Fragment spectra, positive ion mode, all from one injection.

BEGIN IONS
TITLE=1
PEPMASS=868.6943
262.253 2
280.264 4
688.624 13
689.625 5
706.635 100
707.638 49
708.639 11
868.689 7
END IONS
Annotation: Neutral losses: C6H10O5 to 706.635, C6H12O6 to 688.624. Retention 1070 s.

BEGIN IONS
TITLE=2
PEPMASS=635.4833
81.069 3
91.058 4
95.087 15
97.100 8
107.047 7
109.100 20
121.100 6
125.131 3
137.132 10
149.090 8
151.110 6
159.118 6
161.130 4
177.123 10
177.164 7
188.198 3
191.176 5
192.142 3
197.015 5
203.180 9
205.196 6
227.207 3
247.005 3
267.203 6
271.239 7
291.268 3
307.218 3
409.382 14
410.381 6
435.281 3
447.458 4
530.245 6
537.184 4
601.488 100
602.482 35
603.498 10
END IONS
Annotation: Ion formula probably C40H63N2O4+. This ion alone may not settle the call. Much of the strong signal is not assigned to this ion. Retention 1073 s.

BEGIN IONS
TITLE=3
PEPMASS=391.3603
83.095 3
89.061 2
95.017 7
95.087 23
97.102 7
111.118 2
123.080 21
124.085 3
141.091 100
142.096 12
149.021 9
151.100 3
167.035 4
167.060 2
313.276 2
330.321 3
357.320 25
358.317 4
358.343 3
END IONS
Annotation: Fragments with one fitting formula: 97.102 C7H13+, 95.087 C7H11+. Candidate ion formulas, none certain: C26H47O2+ (score 0.29, explains 45%). Retention 1081 s.

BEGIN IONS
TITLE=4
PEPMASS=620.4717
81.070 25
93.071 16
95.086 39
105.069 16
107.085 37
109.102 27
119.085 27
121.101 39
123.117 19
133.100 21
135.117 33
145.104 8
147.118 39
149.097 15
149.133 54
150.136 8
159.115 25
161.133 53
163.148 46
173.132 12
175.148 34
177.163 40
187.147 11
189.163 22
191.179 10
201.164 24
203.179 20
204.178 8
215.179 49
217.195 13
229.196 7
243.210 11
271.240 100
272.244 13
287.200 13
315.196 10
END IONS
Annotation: C40H62NO4+; most likely C40H58O4 as [M+NH4]+. No structure assigned. Estimated probability 0.81. Retention 1082 s.
Assigned peaks: 315.196 C20H27O3+; 287.200 C19H27O2+; 271.240 C20H31+; 243.210 C18H27+; 229.196 C17H25+; 217.195 C16H25+; 215.179 C16H23+; 203.179 C15H23+; 201.164 C15H21+; 191.179 C14H23+; 189.163 C14H21+; 187.147 C14H19+; 177.163 C13H21+; 175.148 C13H19+; 173.132 C13H17+; 163.148 C12H19+; 161.133 C12H17+; 159.115 C12H15+; 149.097 C10H13O+; 147.118 C11H15+; 135.117 C10H15+; 133.100 C10H13+; 123.117 C9H15+; 119.085 C9H11+; 109.102 C8H13+; 107.085 C8H11+; 105.069 C8H9+; 95.086 C7H11+; 93.071 C7H9+; 81.070 C6H9+

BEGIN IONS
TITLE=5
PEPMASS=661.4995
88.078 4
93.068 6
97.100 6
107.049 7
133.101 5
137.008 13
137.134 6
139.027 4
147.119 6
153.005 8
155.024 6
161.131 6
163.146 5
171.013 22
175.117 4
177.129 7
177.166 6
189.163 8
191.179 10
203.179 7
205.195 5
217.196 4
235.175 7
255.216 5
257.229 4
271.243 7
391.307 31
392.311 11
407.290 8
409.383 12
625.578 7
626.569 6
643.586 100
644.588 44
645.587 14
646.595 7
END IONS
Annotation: Ion formula probably C42H65N2O4+. This ion alone may not settle the call. Much of the strong signal is not assigned to this ion. Retention 1082 s.

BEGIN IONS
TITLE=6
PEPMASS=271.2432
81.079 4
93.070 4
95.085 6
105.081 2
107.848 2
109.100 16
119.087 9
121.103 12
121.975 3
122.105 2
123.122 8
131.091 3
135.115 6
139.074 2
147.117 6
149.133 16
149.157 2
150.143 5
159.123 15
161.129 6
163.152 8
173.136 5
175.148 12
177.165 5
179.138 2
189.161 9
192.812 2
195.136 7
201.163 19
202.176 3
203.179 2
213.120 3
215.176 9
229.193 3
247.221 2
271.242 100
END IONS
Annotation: Ion formula probably C20H31+. Retention 1084 s.

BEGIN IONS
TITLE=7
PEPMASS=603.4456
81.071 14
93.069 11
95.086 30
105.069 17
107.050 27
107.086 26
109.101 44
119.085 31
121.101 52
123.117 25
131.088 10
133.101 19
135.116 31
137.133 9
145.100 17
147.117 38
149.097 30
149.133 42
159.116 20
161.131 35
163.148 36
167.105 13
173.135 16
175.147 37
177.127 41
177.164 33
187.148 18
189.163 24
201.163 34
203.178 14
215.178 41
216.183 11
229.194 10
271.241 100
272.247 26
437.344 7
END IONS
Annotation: Ion formula probably C40H59O4+. This ion alone may not settle the call. Estimated probability 0.59. Retention 1090 s.
Assigned peaks: 437.344 C30H45O2+; 271.241 C20H31+; 229.194 C17H25+; 215.178 C16H23+; 203.178 C15H23+; 201.163 C15H21+; 189.163 C14H21+; 187.148 C14H19+; 177.164 C13H21+; 177.127 C12H17O+; 175.147 C13H19+; 167.105 C10H15O2+; 163.148 C12H19+; 161.131 C12H17+; 159.116 C12H15+; 149.097 C10H13O+; 147.117 C11H15+; 145.100 C11H13+; 137.133 C10H17+; 135.116 C10H15+; 133.101 C10H13+; 123.117 C9H15+; 119.085 C9H11+; 109.101 C8H13+; 107.086 C8H11+; 107.050 C7H7O+; 105.069 C8H9+; 95.086 C7H11+; 93.069 C7H9+; 81.071 C6H9+

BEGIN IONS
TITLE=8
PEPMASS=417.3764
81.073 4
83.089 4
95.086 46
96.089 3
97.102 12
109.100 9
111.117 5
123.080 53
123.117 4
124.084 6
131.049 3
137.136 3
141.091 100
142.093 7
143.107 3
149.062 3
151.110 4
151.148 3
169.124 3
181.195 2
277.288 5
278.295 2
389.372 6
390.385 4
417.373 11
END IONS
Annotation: Ion formula probably C28H49O2+. Estimated probability 0.83. Retention 1092 s.
Assigned peaks: 417.373 C28H49O2+ precursor; 277.288 C20H37+; 151.110 C10H15O+; 141.091 C8H13O2+; 123.080 C8H11O+; 111.117 C8H15+; 109.100 C8H13+; 97.102 C7H13+; 95.086 C7H11+

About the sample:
Source given for the study: eudicotyledons
Acquired on: Maxis II q-TOF
Preparation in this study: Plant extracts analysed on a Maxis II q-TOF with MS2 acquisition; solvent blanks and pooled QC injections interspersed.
This injection: material: stem
Study: Various plant parts
Keywords: Euphorbia, LC-MS
